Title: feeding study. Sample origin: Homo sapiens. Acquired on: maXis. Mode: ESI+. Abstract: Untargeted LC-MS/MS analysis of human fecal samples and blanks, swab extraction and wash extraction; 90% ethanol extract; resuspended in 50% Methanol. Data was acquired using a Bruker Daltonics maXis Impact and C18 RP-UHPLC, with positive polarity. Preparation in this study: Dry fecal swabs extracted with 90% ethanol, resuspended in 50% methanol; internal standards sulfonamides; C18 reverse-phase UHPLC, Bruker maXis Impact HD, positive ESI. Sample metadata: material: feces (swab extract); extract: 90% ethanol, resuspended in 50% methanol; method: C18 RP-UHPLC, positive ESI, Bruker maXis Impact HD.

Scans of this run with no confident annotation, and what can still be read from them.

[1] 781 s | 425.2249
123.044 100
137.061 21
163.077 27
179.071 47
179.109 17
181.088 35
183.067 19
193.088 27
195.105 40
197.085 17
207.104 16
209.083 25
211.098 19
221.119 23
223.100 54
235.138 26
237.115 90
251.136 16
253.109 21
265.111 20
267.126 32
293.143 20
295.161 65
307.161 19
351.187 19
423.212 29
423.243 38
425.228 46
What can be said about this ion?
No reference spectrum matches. Candidate ion formulas, none certain: C25H33N2O2S+ (95% of fragment height).

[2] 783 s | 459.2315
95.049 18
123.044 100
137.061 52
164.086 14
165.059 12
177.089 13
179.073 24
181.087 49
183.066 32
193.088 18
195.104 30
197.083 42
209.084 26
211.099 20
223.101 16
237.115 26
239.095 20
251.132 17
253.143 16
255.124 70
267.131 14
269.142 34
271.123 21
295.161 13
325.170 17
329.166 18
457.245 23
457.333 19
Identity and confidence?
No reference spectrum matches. Candidate ion formulas, none certain: C25H35N2O4S+ (92% of fragment height).

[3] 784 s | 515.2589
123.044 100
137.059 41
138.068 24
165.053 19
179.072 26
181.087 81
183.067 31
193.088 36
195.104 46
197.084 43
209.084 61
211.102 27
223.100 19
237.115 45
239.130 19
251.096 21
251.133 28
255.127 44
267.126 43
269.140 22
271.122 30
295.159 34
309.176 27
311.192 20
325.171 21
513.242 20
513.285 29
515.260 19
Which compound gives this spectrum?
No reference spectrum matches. No formula scored well.

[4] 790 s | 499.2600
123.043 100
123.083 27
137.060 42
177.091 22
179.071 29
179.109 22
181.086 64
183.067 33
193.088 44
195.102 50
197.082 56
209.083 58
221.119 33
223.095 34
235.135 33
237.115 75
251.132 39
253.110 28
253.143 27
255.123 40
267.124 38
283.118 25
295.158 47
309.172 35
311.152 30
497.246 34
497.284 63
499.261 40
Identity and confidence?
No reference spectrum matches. No formula scored well.

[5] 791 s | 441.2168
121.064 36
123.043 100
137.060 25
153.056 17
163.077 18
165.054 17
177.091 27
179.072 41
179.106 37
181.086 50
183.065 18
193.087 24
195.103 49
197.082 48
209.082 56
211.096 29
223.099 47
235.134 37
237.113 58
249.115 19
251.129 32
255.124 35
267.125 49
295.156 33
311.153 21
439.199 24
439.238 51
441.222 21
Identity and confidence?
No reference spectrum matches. Candidate ion formulas, none certain: C28H29N2O3+ (90% of fragment height). Neutral losses: C6H10O4 to 295.156.

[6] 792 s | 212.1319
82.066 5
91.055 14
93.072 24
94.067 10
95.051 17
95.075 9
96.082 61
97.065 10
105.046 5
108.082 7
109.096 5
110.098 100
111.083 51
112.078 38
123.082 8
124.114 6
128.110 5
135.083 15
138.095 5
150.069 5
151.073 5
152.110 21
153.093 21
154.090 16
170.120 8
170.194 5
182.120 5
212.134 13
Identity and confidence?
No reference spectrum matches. No formula scored well. Neutral losses: C2H4O2 to 152.110.

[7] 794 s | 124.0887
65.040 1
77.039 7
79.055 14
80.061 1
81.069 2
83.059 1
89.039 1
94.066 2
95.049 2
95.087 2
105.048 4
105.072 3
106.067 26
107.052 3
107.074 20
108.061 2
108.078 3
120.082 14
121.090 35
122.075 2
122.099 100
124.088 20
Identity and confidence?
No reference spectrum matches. No formula scored well. By mass alone: 79.055 C6H7+, 77.039 C6H5+.

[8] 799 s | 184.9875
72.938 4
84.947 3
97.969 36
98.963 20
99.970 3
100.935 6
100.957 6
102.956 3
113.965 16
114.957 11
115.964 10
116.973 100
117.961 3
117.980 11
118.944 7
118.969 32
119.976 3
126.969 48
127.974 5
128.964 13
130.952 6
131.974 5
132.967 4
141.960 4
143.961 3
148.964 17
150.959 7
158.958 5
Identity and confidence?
Likely inorganic or metal-containing ion. Confidence 0.80.

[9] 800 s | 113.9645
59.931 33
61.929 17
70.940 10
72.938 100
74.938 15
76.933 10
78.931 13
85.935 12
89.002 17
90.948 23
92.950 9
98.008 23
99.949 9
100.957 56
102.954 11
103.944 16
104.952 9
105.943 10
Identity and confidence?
Likely inorganic or metal-containing ion. Confidence 0.80.

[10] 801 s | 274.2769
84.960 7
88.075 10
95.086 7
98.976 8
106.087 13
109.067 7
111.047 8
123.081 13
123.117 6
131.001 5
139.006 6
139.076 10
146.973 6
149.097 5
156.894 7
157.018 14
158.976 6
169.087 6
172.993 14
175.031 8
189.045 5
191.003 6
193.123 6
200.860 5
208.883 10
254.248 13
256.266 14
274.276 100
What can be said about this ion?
The ion is C16H36NO2+. A better scan would help confirm this.

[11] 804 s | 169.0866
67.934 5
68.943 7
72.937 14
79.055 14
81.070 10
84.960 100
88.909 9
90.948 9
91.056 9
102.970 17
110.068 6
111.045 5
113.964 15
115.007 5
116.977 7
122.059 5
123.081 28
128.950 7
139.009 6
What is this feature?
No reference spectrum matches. No formula scored well. By mass alone: 111.045 C6H7O2+, 79.055 C6H7+.

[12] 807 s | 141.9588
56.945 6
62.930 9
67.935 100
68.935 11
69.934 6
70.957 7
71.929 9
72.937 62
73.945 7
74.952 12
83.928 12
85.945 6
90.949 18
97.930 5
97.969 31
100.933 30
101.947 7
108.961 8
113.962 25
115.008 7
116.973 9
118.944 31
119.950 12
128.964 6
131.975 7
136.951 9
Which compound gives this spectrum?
Likely inorganic or metal-containing ion. Confidence 0.80.

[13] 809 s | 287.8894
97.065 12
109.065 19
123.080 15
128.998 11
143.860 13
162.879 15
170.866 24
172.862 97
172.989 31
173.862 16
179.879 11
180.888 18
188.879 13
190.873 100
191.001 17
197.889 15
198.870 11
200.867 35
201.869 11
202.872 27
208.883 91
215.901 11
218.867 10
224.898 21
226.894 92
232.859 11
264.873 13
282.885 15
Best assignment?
Likely inorganic or metal-containing ion. Confidence 0.80.

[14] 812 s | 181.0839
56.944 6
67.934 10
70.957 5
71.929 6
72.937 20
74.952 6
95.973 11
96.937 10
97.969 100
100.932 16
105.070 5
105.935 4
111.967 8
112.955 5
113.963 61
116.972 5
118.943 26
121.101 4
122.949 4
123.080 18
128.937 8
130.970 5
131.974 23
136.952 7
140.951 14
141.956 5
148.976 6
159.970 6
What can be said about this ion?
Likely inorganic or metal-containing ion. Confidence 0.80.
